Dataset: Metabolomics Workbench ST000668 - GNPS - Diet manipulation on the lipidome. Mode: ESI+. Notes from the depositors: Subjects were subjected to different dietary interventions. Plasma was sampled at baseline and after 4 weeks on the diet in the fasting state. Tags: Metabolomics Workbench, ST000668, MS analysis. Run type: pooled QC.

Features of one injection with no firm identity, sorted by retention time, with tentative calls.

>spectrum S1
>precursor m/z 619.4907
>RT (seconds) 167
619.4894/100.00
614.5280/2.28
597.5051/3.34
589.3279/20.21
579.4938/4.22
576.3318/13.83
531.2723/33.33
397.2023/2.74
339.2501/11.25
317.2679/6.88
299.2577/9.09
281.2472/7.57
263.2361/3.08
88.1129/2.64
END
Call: Best ion formula, uncertain: C36H68NaO6+. This ion alone may not settle the call.

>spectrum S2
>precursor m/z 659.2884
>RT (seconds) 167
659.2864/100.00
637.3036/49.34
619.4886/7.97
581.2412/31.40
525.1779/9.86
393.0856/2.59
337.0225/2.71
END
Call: Best ion formula, uncertain: C33H50NaO8P2+.

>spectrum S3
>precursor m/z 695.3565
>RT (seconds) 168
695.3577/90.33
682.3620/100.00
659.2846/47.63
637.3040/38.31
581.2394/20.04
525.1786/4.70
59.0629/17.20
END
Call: Best ion formula, uncertain: C35H57N2O8P2+. This ion alone may not settle the call. Much of the strong signal is not assigned to this ion.

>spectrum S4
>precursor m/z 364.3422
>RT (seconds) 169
364.3406/11.79 "C20H46NO4+ (precursor)"
347.3128/14.36 "C20H43O4+ loss of NH3"
151.0957/100.00 "C6H15O4+"
133.0850/12.79
89.0606/12.10
END
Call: Likely 2-[2-(2-tetradecoxyethoxy)ethoxy]ethanol, CCCCCCCCCCCCCCOCCOCCOCCO or a close isomer (C20H42O4, [M+NH4]+). Likely class: Organooxygen compounds.
Chance of each structure for C20H42O4 [M+NH4]+: 72% 2-[2-(2-tetradecoxyethoxy)ethoxy]ethanol, CCCCCCCCCCCCCCOCCOCCOCCO; 28% something else

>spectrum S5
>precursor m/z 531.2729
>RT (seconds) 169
531.2720/100.00 "C33H39O6+ (precursor)"
411.1779/5.93 "C24H27O6+"
397.1992/9.64 "C24H29O5+"
307.1159/4.05 "C16H19O6+"
263.1270/8.53 "C15H19O4+"
235.1474/2.53 "C18H19+"
133.0641/11.28 "C9H9O+"
119.0857/57.86 "C9H11+"
END
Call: Best ion formula, uncertain: C33H39O6+. This ion alone may not settle the call.

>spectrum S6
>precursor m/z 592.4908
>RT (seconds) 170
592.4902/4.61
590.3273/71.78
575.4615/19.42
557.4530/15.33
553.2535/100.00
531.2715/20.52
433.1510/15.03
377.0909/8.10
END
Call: Best ion formula, uncertain: C36H66NO5+. This scan alone may not settle the call. Much of the strong signal is not assigned to this ion.

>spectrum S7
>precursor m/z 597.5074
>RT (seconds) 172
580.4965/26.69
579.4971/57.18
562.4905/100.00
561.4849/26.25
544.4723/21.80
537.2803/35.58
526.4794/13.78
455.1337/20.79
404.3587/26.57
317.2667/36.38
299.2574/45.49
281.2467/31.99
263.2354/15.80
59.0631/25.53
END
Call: Best ion formula, uncertain: C36H69O6+. This ion alone may not settle the call.

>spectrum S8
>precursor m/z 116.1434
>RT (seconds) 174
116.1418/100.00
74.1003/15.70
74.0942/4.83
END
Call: Best ion formula, uncertain: C7H18N+. This scan alone may not settle the call.

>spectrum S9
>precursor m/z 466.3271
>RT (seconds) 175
466.3234/34.89 "C23H49NO6P+ (precursor)"
448.3396/7.13
448.3130/7.13
391.2881/13.88
383.3257/26.15
312.3276/11.90 "C20H42NO+"
294.3122/4.33
282.2789/28.10 "C18H36NO+"
282.2234/11.32
279.1629/12.66
177.1215/5.98
167.0337/13.78
165.1654/5.77
149.0234/100.00 "C8H5O3+"
END
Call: A weak lead: LPE O-18:1, C23H48NO6P, [M+H]+. This scan alone may not settle the call.

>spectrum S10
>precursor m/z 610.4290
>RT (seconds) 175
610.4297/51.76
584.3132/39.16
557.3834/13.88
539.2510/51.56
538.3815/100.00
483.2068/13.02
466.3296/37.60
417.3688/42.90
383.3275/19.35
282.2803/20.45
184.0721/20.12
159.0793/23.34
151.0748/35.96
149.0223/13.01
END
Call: Composition C34H60NO8+; not identified further. This scan alone may not settle the call.

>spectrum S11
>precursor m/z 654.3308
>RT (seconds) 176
654.3256/26.95 "C33H54NO8P2+ (precursor)"
637.3044/100.00 "C33H51O8P2+ loss of NH3"
632.3870/4.53
630.3776/4.49
610.4329/6.01
584.3132/4.77
581.2416/40.33 "C29H43O8P2+ loss of C4H11N"
538.3848/7.03
525.1792/9.52 "C25H35O8P2+"
417.3731/4.66 "C28H49O2+"
END
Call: [M+NH4]+ of C33H50O8P2; best candidate, uncertain: CC(C)(C)c1ccc(OP2(=O)OCC3(CO2)COP(=O)(Oc2ccc(C(C)(C)C)cc2C(C)(C)C)OC3)c(C(C)(C)C)c1.
Chance of each structure for C33H50O8P2 [M+NH4]+: 61% CC(C)(C)c1ccc(OP2(=O)OCC3(CO2)COP(=O)(Oc2ccc(C(C)(C)C)cc2C(C)(C)C)OC3)c(C(C)(C)C)c1; 39% something else

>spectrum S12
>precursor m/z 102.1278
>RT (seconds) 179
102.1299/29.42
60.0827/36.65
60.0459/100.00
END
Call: Best ion formula, uncertain: C6H16N+. Much of the strong signal is not assigned to this ion.

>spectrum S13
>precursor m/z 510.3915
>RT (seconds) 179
510.3888/100.00 "C26H57NO6P+ (precursor)"
184.0724/19.96 "C5H15NO4P+"
125.0015/3.73
124.9946/5.80
104.1094/8.70
86.0993/3.21
END
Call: Probably LPC O-18:0, C26H56NO6P, as [M+H]+.

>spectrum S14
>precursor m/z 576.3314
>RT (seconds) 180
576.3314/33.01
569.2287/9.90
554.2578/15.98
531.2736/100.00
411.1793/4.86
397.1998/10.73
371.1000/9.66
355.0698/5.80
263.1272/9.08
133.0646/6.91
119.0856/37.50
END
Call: Tentative formulas, best first: C35H46NO6+ (63% of fragment height). Precursor loses C2H7N to 531.2736. Fragments with one fitting formula: 119.0856 C9H11+.

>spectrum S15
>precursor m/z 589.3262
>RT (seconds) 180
589.3246/56.25 "C35H45N2O6+ (precursor)"
582.2064/9.65
576.3301/30.69
569.2292/7.35
554.2561/9.47
531.2711/100.00 "C33H39O6+ loss of C2H6N2"
411.1806/4.66 "C24H27O6+"
397.1991/12.04 "C24H29O5+"
371.1017/6.88
263.1261/7.73 "C15H19O4+"
59.0628/62.60
END
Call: Best ion formula, uncertain: C35H45N2O6+. This ion alone may not settle the call.

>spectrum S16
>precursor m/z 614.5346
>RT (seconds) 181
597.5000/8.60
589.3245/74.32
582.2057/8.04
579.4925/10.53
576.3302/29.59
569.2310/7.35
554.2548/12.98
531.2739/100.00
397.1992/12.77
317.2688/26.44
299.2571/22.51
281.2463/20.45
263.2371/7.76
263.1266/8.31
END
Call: Best ion formula, uncertain: C36H72NO6+. Much of the strong signal is not assigned to this ion.

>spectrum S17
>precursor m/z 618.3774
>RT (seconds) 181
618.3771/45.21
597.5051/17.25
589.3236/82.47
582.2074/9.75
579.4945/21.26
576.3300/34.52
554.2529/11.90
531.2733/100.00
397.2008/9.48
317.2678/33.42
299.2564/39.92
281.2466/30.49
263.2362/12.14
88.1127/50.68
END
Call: Precursor loses C3H6 to 576.3300. Fragments with one fitting formula: 88.1127 C5H14N+.

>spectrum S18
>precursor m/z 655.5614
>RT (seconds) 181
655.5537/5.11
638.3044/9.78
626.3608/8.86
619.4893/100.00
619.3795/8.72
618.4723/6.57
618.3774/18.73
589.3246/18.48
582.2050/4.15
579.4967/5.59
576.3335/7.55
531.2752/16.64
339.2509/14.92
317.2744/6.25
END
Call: Best ion formula, uncertain: C38H75N2O6+. This ion alone may not settle the call. Much of the strong signal is not assigned to this ion.

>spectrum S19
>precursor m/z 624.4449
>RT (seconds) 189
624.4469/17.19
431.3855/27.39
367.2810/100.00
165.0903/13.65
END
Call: Composition C35H62NO8+; not identified further. This scan alone may not settle the call.

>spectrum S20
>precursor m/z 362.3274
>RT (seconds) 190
362.3259/6.06 "C20H44NO4+ (precursor)"
351.3066/59.03
345.2983/55.08 "C20H41O4+ loss of NH3"
327.2880/100.00 "C20H39O3+ loss of H2O + NH3"
271.2643/5.56 "C17H35O2+ loss of C3H9NO2"
253.2510/23.11 "C17H33O+"
71.0867/4.80 "C5H11+"
57.0717/7.51
END
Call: Probably MG 17:0, C20H40O4, as [M+NH4]+.

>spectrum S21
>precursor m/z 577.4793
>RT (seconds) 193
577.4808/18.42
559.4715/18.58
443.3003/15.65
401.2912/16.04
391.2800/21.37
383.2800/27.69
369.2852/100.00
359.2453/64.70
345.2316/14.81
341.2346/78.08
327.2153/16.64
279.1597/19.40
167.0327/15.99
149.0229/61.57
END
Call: Best ion formula, uncertain: C36H65O5+. This ion alone may not settle the call. Much of the strong signal is not assigned to this ion.

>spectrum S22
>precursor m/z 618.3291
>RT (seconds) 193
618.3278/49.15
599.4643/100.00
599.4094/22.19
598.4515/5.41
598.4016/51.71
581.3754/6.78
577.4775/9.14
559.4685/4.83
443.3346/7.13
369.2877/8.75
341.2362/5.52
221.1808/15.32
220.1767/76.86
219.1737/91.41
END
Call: Best ion formula, uncertain: C34H49KN3O5+. This ion alone may not settle the call.

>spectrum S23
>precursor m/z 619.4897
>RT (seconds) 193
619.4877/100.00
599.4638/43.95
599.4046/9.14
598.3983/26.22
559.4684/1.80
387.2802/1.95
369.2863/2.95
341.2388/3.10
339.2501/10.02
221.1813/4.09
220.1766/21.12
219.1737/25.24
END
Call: Best ion formula, uncertain: C36H68NaO6+. This ion alone may not settle the call.

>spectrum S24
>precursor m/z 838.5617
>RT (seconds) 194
820.5442/20.06 "C46H79NO9P+ loss of H2O"
802.5317/11.50 "C46H77NO8P+ loss of 2 H2O"
678.4670/28.05 "C35H69NO9P+"
667.5185/100.00
619.4893/38.31 "C38H67O6+"
618.3245/8.56
607.5006/12.35
599.4625/8.59
443.2689/20.13 "C27H40O3P+"
351.3079/36.33
345.2304/8.64
341.2347/13.50
327.2221/11.28
184.0718/13.59 "C5H15NO4P+"
END
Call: Probably PC 38:6;O2, C46H80NO10P, as [M+H]+. This scan alone may not settle the call.

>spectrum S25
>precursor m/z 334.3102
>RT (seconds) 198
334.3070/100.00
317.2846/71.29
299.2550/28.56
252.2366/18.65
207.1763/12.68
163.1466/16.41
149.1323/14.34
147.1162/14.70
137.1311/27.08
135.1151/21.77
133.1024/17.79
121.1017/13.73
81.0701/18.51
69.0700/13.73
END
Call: Precursor loses NH3 to 317.2846. Fragments with one fitting formula: 149.1323 C11H17+, 147.1162 C11H15+, 121.1017 C9H13+, 81.0701 C6H9+, 69.0700 C5H9+.

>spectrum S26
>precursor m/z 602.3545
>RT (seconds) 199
602.3566/89.50 "C34H49N3NaO5+ (precursor)"
408.3072/11.48 "C22H43NNaO4+"
391.2851/13.90 "C24H39O4+"
367.2807/100.00 "C20H40NaO4+"
362.3036/6.34
266.1719/6.29
250.1778/20.28 "C13H25NNaO2+"
236.1623/10.52 "C12H23NNaO2+"
167.0328/4.27 "C8H7O4+"
149.0230/18.15 "C8H5O3+"
END
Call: [M+Na]+ of C34H49N3O5; best candidate, uncertain: Cn1c(=O)n(Cc2cc(C(C)(C)C)c(O)c(C(C)(C)C)c2)c(=O)n(Cc2cc(C(C)(C)C)c(O)c(C(C)(C)C)c2)c1=O. This scan alone may not settle the call.
Chance of each structure for C34H49N3O5 [M+Na]+: 69% Cn1c(=O)n(Cc2cc(C(C)(C)C)c(O)c(C(C)(C)C)c2)c(=O)n(Cc2cc(C(C)(C)C)c(O)c(C(C)(C)C)c2)c1=O; 31% something else

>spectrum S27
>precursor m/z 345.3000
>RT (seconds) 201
345.2980/33.11 "C20H41O4+ (precursor)"
331.3340/8.61
328.0792/30.30
327.2883/100.00 "C20H39O3+ loss of H2O"
271.2654/4.19
253.2538/24.89 "C17H33O+ loss of C3H8O3"
199.0245/5.64
154.0720/7.22
123.1171/5.65 "C9H15+"
95.0871/5.85
85.1023/4.36
71.0860/4.29 "C5H11+"
67.0521/4.17
57.0733/12.37
END
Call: Likely formula C20H40O4 ([M+H]+, ion C20H41O4+). Likely class: Glycerolipids. This scan alone may not settle the call.

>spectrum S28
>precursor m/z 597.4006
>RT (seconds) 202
597.3996/44.43 "C34H53N4O5+ (precursor)"
580.3724/4.44 "C34H50N3O5+ loss of NH3"
413.2655/13.46 "C26H37O4+"
219.1744/100.00 "C15H23O+"
END
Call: [M+NH4]+ of C34H49N3O5; best candidate, uncertain: Cn1c(=O)n(Cc2cc(C(C)(C)C)c(O)c(C(C)(C)C)c2)c(=O)n(Cc2cc(C(C)(C)C)c(O)c(C(C)(C)C)c2)c1=O. This scan alone may not settle the call.
Chance of each structure for C34H49N3O5 [M+NH4]+: 56% Cn1c(=O)n(Cc2cc(C(C)(C)C)c(O)c(C(C)(C)C)c2)c(=O)n(Cc2cc(C(C)(C)C)c(O)c(C(C)(C)C)c2)c1=O; 44% something else

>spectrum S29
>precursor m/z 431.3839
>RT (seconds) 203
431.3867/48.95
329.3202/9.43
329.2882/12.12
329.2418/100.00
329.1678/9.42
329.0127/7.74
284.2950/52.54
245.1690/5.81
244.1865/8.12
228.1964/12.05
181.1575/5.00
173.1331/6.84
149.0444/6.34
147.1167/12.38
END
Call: Fragments with one fitting formula: 173.1331 C13H17+, 147.1167 C11H15+.
